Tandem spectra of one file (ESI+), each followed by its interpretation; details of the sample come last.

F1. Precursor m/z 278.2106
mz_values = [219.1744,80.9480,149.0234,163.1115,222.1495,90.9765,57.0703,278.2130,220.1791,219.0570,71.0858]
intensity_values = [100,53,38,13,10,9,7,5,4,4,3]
assignment = ["C15H23O+ (C2H5NO lost)","","","C11H15O+","C13H20NO2+ (C4H8 lost)","","C4H9+","C17H28NO2+ precursor","","",""]
-> Best ion formula, uncertain: C17H28NO2+. Estimated probability 0.52. RT 6.4 min.
Structure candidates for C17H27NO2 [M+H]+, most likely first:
  N-[(3,5-ditert-butyl-4-hydroxyphenyl)methyl]acetamide, CC(=O)NCc1cc(C(C)(C)C)c(O)c(C(C)(C)C)c1: 44%
  other: 56%

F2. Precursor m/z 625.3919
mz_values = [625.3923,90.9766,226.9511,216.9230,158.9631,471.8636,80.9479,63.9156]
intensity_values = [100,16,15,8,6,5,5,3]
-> The ion is C32H58NaO10+. Another ion of the same compound would help confirm this. RT 6.4 min.

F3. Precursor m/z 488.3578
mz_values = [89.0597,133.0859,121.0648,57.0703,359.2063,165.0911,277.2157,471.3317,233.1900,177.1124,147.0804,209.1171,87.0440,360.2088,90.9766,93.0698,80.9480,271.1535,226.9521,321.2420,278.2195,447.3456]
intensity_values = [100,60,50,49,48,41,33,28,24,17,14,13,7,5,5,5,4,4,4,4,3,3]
assignment = ["","","C8H9O+","C4H9+","C18H31O7+","C10H13O2+","","C26H47O7+ (NH3 lost)","C16H25O+","","C10H11O+","C12H17O3+","C4H7O2+","","","C7H9+","","","","","",""]
-> Likely CC(C)(C)CC(C)(C)c1ccc(OCCOCCOCCOCCOCCOCCO)cc1 (C26H46O7, [M+NH4]+). Likely class: Benzene and substituted derivatives. Estimated probability 0.78. RT 6.4 min.
Structure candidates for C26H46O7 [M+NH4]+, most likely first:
  CC(C)(C)CC(C)(C)c1ccc(OCCOCCOCCOCCOCCOCCO)cc1: 78%
  other: 22%

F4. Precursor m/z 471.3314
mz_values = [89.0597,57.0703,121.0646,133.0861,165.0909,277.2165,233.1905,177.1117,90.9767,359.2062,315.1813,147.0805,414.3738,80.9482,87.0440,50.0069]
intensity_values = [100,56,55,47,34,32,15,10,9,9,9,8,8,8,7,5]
assignment = ["","C4H9+","C8H9O+","","C10H13O2+","C18H29O2+","C16H25O+","","","C18H31O7+","C16H27O6+","C10H11O+","","","C4H7O2+",""]
-> Tentatively CC(C)(C)CC(C)(C)c1ccc(OCCOCCOCCOCCOCCOCCO)cc1 (C26H46O7, [M+H]+). Likely class: Benzene and substituted derivatives. Estimated probability 0.69. RT 6.4 min.
Structure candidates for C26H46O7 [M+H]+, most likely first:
  CC(C)(C)CC(C)(C)c1ccc(OCCOCCOCCOCCOCCOCCO)cc1: 69%
  other: 31%

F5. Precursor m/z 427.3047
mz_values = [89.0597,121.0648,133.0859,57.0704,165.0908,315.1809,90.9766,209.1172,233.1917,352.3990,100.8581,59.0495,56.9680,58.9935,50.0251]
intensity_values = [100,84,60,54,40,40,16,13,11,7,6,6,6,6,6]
assignment = ["","C8H9O+","","C4H9+","C10H13O2+","C16H27O6+","","C12H17O3+","","","","C3H7O+","","",""]
-> Tentatively CC(C)(C)CC(C)(C)c1ccc(OCCOCCOCCOCCOCCO)cc1 (C24H42O6, [M+H]+). Likely class: Benzene and substituted derivatives. Estimated probability 0.68. RT 6.4 min.
Structure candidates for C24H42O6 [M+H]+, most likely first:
  CC(C)(C)CC(C)(C)c1ccc(OCCOCCOCCOCCOCCO)cc1: 68%
  other: 32%

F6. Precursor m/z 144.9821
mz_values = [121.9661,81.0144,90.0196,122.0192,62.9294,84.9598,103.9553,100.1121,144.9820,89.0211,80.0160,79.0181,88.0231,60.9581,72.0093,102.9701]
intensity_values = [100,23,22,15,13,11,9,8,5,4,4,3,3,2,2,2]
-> Reads as inorganic or metal-containing ion. This scan alone may not settle the call. Estimated probability 0.78. RT 6.4 min.

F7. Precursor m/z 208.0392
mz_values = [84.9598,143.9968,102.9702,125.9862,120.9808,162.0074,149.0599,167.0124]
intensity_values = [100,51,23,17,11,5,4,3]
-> Reads as calcium adduct ion (CaC7H10N3O2+). Estimated probability 0.80. RT 6.4 min.

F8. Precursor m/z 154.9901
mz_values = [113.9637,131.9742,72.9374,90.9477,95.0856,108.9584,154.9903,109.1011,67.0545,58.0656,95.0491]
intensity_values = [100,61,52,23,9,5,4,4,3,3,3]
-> Reads as inorganic or metal-containing ion. Estimated probability 0.80. RT 6.4 min.

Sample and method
MS platform: Q Exactive
Study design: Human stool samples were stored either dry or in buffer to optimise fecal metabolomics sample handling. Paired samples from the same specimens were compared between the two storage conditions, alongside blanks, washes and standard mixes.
Run type: blank
Method: C18 RP UHPLC positive, Q Exactive
Data set: Neurogerm Core buffer-stored samples.
Accession: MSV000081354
